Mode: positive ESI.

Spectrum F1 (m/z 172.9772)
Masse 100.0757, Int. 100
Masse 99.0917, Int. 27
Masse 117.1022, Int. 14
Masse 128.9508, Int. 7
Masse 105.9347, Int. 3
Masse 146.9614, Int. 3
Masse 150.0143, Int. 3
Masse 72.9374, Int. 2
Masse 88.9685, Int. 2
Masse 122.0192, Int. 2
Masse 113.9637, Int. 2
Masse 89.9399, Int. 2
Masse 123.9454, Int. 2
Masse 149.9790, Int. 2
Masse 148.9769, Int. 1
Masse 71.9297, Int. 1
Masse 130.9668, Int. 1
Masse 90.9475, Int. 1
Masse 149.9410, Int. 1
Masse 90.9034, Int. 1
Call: Reads as inorganic or metal-containing ion. A better scan would help confirm this. Confidence 0.78. Retention 0.8 min.

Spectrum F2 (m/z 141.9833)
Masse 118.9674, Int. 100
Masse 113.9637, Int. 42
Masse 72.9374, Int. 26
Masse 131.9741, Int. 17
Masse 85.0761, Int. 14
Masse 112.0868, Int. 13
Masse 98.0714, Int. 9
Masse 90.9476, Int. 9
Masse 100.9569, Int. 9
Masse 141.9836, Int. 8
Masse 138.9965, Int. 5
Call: Reads as inorganic or metal-containing ion. Confidence 0.80. Retention 5.3 min.

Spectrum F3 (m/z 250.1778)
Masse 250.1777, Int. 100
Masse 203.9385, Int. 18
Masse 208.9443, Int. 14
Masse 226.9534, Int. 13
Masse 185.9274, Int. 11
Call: Reads as inorganic or metal-containing ion. Confidence 0.80. Retention 5.6 min.

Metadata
MS platform: Q Exactive
Study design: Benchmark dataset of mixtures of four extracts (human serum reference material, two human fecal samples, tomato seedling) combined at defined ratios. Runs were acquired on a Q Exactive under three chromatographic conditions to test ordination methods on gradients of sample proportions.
Method: C18-polar chromatography, positive mode, Q Exactive
Run type: blank
Project: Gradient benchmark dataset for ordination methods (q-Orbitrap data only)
